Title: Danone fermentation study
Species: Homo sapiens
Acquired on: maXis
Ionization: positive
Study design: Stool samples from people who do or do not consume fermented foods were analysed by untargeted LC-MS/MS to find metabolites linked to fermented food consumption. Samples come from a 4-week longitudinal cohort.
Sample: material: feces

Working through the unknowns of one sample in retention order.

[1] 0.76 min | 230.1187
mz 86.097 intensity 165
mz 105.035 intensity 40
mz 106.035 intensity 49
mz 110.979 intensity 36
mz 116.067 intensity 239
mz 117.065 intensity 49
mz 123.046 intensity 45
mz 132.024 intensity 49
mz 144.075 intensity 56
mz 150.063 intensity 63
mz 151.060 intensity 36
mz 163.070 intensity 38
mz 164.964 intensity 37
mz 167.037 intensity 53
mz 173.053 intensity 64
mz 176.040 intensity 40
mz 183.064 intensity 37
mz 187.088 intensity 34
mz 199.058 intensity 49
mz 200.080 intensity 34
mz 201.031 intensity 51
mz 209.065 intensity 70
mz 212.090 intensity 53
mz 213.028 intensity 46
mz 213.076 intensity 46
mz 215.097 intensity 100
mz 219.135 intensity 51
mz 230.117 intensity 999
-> Unknown.

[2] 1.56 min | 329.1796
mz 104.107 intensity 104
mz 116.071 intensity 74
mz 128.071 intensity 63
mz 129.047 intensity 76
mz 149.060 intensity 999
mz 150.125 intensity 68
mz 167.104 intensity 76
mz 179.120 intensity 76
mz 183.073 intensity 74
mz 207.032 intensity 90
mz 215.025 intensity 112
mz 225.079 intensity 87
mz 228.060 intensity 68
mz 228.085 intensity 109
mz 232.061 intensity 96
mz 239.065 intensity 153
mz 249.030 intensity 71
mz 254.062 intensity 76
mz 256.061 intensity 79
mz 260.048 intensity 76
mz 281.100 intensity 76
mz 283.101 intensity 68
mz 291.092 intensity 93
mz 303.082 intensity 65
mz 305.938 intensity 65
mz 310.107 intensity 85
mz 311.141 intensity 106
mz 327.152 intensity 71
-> By mass alone: 128.071 C6H10NO2+, 116.071 C5H10NO2+, 104.107 C5H14NO+.

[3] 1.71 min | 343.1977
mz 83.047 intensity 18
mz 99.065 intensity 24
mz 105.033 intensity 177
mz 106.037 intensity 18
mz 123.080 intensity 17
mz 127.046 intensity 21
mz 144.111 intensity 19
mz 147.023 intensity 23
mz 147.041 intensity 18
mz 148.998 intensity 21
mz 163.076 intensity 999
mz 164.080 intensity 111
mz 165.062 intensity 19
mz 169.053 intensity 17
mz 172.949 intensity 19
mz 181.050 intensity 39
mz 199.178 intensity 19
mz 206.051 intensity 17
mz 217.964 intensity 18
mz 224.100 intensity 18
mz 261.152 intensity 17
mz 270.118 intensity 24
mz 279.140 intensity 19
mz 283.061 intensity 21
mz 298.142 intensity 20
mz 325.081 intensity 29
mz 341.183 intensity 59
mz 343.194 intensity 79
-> Formula candidates: C15H27N4O5+ (67% of fragment height).

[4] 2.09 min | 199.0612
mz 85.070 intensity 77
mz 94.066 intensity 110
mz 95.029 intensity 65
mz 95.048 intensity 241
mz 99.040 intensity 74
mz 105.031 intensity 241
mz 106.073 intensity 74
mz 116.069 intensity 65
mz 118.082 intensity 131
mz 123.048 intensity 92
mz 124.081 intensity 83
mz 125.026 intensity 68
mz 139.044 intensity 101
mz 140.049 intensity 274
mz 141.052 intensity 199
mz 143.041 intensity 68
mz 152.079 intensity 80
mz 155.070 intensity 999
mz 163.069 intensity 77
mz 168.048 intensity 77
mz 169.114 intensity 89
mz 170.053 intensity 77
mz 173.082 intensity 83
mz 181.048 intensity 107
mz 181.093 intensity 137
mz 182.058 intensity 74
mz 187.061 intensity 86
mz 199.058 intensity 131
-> Ion C9H11O5+, likely [M+H]+ of C9H10O5; structure open.

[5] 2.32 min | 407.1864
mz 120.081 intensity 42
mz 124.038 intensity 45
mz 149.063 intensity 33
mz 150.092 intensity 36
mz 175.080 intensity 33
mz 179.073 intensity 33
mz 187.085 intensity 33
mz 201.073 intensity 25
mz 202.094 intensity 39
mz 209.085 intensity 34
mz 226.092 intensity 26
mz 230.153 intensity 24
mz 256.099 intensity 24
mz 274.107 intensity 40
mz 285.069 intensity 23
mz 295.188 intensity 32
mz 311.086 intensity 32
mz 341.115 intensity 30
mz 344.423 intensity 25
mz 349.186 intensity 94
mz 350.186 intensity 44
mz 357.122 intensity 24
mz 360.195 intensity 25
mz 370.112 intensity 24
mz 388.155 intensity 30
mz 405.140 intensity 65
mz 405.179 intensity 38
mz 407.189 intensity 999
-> By mass alone: 150.092 C9H12NO+, 120.081 C8H10N+. Often a marker: 120.081 (phenylalanine immonium); isomers are possible.

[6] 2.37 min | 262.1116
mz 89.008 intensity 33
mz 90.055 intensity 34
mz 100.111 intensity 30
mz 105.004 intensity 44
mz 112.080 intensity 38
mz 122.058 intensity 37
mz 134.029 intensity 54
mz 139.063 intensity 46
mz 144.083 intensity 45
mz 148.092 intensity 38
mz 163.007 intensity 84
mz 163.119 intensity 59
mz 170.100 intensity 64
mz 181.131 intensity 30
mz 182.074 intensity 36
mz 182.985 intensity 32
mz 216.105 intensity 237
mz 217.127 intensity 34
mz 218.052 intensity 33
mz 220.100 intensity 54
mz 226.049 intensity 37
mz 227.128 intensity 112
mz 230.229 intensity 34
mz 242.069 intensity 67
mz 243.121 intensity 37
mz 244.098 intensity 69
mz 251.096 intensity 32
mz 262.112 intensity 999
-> Precursor loses CH2O2 to 216.105. By mass alone: 90.055 C3H8NO2+.

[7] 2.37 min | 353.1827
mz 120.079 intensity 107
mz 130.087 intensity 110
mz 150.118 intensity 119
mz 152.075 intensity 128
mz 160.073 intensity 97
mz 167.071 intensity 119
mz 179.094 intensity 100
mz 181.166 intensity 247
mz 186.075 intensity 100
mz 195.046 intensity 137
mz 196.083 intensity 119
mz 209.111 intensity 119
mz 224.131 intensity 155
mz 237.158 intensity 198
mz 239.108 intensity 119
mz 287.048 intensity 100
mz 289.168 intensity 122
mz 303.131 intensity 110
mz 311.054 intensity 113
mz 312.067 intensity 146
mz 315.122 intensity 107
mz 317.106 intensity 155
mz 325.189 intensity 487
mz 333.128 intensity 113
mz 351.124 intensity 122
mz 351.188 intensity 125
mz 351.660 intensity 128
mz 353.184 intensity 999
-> Precursor loses CO to 325.189, CH2O2 + H2O to 289.168. By mass alone: 130.087 C6H12NO2+.

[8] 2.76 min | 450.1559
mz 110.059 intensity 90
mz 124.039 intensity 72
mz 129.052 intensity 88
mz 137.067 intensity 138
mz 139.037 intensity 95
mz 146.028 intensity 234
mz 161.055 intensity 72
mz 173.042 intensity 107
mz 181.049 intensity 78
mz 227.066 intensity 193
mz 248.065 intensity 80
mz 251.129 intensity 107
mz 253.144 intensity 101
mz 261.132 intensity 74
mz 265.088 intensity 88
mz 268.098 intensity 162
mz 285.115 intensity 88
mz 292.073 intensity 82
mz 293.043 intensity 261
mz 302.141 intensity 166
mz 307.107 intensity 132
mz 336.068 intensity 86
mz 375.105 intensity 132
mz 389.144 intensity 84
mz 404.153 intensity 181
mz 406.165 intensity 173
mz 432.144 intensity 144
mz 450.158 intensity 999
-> Precursor loses CH2O2 to 404.153.

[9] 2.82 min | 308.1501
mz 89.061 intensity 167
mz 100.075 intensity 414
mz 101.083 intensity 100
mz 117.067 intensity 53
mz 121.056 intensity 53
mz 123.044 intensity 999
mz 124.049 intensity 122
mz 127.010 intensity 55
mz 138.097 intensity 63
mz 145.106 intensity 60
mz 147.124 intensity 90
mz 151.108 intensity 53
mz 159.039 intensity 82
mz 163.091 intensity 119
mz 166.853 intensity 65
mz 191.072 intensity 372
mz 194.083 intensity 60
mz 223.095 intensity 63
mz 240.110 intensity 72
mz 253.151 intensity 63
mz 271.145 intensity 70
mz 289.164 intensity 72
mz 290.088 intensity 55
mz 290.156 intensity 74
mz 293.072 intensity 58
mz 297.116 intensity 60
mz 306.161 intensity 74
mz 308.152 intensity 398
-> Tentative composition C16H22NO5+. Confidence 0.55.
Fragment ions: 308.152: precursor | 123.044: C7H7O2+ | 100.075: C5H10NO+

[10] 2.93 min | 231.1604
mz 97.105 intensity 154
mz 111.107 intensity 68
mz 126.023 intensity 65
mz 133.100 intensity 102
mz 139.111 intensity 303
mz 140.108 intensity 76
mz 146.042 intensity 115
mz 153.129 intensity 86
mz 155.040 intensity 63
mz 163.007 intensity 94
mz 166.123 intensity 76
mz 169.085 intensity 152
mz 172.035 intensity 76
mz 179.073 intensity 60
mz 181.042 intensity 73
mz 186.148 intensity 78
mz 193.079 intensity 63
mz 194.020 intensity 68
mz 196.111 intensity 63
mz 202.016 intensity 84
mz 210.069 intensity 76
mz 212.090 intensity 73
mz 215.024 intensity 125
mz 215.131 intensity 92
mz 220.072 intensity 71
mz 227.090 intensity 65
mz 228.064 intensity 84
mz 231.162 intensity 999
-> By mass alone: 153.129 C10H17O+.

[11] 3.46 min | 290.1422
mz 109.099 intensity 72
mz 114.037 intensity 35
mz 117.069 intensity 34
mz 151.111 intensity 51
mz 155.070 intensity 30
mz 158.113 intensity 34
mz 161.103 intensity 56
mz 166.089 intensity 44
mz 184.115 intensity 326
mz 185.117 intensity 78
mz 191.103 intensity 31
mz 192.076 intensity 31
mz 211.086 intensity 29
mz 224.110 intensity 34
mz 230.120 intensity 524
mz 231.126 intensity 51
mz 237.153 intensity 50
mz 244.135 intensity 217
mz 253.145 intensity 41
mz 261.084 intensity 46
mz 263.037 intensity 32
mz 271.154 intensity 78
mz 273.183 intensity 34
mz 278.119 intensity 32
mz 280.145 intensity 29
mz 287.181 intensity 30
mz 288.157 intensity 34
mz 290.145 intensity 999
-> Tentative composition C13H24NO4S+. A better scan would help confirm this.

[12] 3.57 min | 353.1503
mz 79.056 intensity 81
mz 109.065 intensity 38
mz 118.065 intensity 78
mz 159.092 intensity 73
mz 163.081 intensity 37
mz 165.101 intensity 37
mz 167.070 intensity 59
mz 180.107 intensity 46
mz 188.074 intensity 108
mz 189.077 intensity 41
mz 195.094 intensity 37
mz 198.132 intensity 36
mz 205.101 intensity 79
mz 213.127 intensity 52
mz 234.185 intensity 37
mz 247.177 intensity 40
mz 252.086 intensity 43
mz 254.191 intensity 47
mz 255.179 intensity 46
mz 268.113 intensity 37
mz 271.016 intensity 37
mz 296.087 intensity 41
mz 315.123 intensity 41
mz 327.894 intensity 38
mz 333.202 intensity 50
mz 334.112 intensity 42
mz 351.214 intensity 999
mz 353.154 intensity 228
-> Tentative composition C20H21N2O4+. A better scan would help confirm this. Some main peaks are unassigned, so the spectrum may be mixed.

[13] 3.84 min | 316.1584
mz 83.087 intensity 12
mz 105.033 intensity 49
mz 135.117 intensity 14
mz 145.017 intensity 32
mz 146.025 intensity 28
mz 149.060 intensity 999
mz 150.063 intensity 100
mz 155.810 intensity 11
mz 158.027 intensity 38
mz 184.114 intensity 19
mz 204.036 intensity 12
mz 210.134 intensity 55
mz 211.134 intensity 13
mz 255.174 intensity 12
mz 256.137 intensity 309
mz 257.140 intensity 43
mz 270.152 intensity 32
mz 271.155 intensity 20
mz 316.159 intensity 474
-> Precursor loses C2H4O2 to 256.137. Formula candidates: C15H26NO4S+ (68% of fragment height). If right, neutral C15H25NO4S, [M+H]+. Under C15H26NO4S+: fragment formulas: 256.137 C13H22NO2S+, 149.060 C9H9O2+, 105.033 C7H5O+.

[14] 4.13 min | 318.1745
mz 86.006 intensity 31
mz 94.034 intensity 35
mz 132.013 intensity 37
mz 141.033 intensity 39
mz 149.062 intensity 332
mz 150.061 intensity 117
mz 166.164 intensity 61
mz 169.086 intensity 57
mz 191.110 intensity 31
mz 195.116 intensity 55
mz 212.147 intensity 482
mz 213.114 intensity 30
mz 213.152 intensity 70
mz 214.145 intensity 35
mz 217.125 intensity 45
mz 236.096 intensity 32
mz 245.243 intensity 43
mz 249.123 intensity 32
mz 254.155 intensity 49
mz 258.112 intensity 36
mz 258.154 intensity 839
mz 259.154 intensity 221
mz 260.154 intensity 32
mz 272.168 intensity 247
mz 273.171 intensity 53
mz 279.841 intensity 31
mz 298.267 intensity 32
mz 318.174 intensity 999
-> Tentative composition C15H28NO4S+. Confidence 0.53.
Fragment ions: 318.174: precursor | 272.168: C14H26NO2S+ loss of CH2O2 | 258.154: C13H24NO2S+ loss of C2H4O2 | 214.145: C11H20NO3+ | 212.147: C12H22NS+ | 169.086: C9H13O3+

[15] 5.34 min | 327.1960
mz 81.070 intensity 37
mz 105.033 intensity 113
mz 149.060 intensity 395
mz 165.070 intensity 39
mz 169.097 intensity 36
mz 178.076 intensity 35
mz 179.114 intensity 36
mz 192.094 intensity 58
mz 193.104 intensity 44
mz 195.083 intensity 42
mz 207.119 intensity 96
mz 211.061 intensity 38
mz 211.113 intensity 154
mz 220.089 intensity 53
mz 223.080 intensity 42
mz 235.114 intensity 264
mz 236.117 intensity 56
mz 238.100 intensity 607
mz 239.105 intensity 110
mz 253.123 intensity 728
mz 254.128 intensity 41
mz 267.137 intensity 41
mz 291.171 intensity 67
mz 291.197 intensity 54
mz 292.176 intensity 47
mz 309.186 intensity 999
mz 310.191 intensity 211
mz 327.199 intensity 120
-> Ion C21H27O3+, likely [M+H]+ of C21H26O3; structure open. Confidence 0.81.
Fragment ions: 327.199: precursor | 309.186: C21H25O2+ loss of H2O | 267.137: C18H19O2+ loss of C3H8O | 253.123: C17H17O2+ loss of C4H10O | 238.100: C16H14O2+• | 211.113: C15H15O+ | 149.060: C9H9O2+ | 105.033: C7H5O+

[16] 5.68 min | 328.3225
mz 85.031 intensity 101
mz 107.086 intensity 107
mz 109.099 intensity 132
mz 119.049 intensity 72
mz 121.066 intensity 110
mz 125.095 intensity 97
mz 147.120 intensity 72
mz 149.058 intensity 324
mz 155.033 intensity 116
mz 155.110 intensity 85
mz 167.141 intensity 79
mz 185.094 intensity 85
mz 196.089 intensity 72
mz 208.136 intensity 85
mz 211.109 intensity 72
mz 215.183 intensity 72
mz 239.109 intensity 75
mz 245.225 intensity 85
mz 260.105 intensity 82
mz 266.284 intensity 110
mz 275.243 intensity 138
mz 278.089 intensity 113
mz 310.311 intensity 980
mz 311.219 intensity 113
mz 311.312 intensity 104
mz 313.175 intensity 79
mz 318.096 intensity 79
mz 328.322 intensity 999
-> Composition C20H42NO2+; not identified further.

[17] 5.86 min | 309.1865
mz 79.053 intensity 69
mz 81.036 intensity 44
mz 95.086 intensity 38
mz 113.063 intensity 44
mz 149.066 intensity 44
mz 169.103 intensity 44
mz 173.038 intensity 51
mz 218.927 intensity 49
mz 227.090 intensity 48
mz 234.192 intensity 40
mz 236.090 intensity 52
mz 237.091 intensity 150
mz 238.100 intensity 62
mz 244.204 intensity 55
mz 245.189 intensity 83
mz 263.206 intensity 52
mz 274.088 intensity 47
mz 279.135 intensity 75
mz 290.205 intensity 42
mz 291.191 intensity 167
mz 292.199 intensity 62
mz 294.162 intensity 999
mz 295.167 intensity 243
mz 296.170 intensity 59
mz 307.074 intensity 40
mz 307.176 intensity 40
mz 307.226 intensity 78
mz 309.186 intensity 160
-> Formula candidates: C21H25O2+ (27% of fragment height).

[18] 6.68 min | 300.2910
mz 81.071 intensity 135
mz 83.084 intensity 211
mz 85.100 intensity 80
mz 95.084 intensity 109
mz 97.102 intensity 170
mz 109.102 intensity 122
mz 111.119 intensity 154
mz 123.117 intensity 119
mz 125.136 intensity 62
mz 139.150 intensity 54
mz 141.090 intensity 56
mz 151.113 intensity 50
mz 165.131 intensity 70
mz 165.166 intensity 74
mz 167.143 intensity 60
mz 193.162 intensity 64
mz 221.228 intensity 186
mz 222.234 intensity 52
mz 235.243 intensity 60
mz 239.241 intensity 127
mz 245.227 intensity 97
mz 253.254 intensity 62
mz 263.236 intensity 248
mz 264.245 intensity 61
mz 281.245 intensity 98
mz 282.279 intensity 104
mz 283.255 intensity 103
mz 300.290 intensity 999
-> Tentative composition C18H38NO2+.

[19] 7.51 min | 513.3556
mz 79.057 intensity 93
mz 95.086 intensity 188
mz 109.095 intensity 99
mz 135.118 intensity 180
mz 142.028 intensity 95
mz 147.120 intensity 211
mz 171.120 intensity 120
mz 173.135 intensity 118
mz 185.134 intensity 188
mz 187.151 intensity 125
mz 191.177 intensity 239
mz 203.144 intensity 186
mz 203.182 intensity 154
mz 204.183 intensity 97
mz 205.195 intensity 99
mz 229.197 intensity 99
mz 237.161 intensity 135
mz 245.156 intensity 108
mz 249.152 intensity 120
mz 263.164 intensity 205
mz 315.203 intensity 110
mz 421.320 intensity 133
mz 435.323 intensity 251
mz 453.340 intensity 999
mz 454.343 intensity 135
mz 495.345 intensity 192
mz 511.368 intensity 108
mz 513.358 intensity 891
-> Tentative composition C32H49O5+. A better scan would help confirm this.
